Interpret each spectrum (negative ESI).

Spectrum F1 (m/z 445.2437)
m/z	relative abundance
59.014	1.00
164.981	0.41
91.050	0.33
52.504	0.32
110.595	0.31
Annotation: Tentative composition C22H37O9-. This scan alone may not settle the call. Some main peaks are unassigned, so the spectrum may be mixed. The spectrum may be mixed. Eluted at 18.3 min. CE 30.

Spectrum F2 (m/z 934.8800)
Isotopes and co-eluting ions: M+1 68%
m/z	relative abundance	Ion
650.609	1.00	C41H80NO4-
651.616	0.18
408.386	0.05
283.266	0.05
602.593	0.04
424.379	0.03
254.248	0.03
Annotation: Tentative composition C59H116NO6-. (p = 0.82). Eluted at 18.3 min. CE 30.

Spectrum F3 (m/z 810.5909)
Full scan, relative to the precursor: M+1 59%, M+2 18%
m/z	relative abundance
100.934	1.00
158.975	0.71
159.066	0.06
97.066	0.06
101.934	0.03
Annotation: Unknown. Eluted at 18.3 min. CE 30.

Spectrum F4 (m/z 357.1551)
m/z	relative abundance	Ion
59.014	1.00	C2H3O2-
87.855	0.91
87.009	0.90	C3H3O3-
151.833	0.78
Annotation: Ion formula C17H25O8-; adduct and structure open. (p = 0.91) The spectrum may be mixed. Eluted at 18.3 min. CE 30.

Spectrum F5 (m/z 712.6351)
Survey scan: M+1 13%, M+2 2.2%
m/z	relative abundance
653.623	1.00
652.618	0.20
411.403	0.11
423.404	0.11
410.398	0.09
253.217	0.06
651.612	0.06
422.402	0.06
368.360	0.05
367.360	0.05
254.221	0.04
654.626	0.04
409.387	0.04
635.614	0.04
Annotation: Ranked ion formulas (unconfirmed): C45H82N3O3- 0.09. Eluted at 18.3 min. CE 30.

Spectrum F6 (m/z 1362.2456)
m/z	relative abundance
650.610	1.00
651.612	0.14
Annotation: Tentative composition C84H165N2O10-. Another ion of the same compound would help confirm this. Some main peaks are unassigned, so the spectrum may be mixed. Eluted at 18.3 min. CE 30.

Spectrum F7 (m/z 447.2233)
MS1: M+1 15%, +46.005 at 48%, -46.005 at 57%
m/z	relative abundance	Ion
59.014	1.00	C2H3O2-
112.985	0.41
Annotation: Tentative composition C21H35O10-. This scan alone may not settle the call. (p = 0.88). Eluted at 18.3 min. CE 30.

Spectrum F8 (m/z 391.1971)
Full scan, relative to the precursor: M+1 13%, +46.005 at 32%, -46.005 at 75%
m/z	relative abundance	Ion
59.014	1.00	C2H3O2-
223.036	0.17
Annotation: Tentative composition C18H31O9-. This scan alone may not settle the call. (p = 0.83). Eluted at 18.3 min. CE 30.

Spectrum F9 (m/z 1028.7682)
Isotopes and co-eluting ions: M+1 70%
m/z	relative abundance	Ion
301.217	1.00	C20H29O2-
1028.766	0.45	precursor
281.250	0.30
283.266	0.25
155.095	0.21
208.165	0.21
334.387	0.20
240.131	0.20
Annotation: Tentative composition C61H107NO9P-. (p = 0.69). Eluted at 18.3 min. CE 30.
Chance of each structure for C61H108NO9P [M-H]-: CCC=CCC=CCC=CCC=CCC=CCCCC(=O)OC(COC(=O)CCCCC=CCCCCCCCCCCC)COP(=O)(O)OCCNC(=O)CCCCCCCCCCCCCCCCC (6%); CCC=CCC=CCC=CCC=CCC=CCCCC(=O)OCC(COP(=O)(O)OCCNC(=O)CCCCCCCCCCCCCCCCC)OC(=O)CCCCC=CCCCCCCCCCCC (4%); not listed (90%)

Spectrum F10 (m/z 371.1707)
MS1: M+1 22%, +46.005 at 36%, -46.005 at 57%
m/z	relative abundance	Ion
59.014	1.00	C2H3O2-
101.981	0.49
87.008	0.45	C3H3O3-
188.128	0.45
Annotation: Tentative composition C18H27O8-. (p = 0.86). Eluted at 18.3 min. CE 30.

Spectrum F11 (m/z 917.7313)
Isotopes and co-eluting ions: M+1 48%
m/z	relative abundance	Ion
843.695	1.00	C48H96N2O7P-
168.043	0.50	C4H11NO4P-
844.699	0.22
122.986	0.04
Annotation: Tentatively the lipid SM 44:1;O3 (C49H99N2O7P, [M+CH3COO]-). (p = 0.65). Eluted at 18.3 min. CE 30.

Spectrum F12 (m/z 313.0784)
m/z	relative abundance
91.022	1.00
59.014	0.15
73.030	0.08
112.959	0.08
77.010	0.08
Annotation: Ranked ion formulas (unconfirmed): C11H21O6S2- 0.47. The spectrum may be mixed. Eluted at 18.3 min. CE 30.

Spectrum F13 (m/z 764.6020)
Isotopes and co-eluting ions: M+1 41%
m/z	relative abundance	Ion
112.985	1.00	C2H2NaO4-
Annotation: Tentative composition C43H83NNaO8-. Another ion of the same compound would help confirm this. (p = 0.69). Eluted at 18.3 min. CE 30.

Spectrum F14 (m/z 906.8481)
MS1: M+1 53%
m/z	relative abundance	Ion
650.609	1.00	C41H80NO4-
651.614	0.12
255.196	0.09	C15H27O3-
255.233	0.08	C16H31O2-
408.387	0.06
650.742	0.06
254.249	0.05	C16H32NO-
832.703	0.04
602.588	0.04	C40H76NO2-
337.346	0.04
336.653	0.04
382.373	0.03
383.352	0.03
Annotation: Tentative composition C57H112NO6-. (p = 0.63). Eluted at 18.3 min. CE 30.

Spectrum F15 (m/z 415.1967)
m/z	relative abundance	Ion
59.014	1.00	C2H3O2-
87.181	0.25
154.414	0.24
Annotation: Tentative composition C20H31O9-. This scan alone may not settle the call. (p = 0.83) The spectrum may be mixed. Eluted at 18.3 min. CE 30.

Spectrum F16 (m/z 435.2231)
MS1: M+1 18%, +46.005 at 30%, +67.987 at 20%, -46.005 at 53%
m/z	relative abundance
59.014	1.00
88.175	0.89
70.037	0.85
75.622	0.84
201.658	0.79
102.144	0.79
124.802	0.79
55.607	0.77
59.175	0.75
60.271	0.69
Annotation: Tentative composition C20H35O10-. This scan alone may not settle the call. Some main peaks are unassigned, so the spectrum may be mixed. Eluted at 18.3 min. CE 30.

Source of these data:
Organism: Caenorhabditis elegans
Instrument: Thermo Orbitrap ID-X Tribrid
Study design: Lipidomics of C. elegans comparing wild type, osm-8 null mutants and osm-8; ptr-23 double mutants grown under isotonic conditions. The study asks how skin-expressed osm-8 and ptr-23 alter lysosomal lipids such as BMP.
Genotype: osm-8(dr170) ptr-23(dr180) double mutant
Medium: NGM plates with OP50, 51 mM NaCl
Time: day 1 adult
Material: whole worms (day 1 adults)
Method: negative mode lipidomics, C18
Dataset: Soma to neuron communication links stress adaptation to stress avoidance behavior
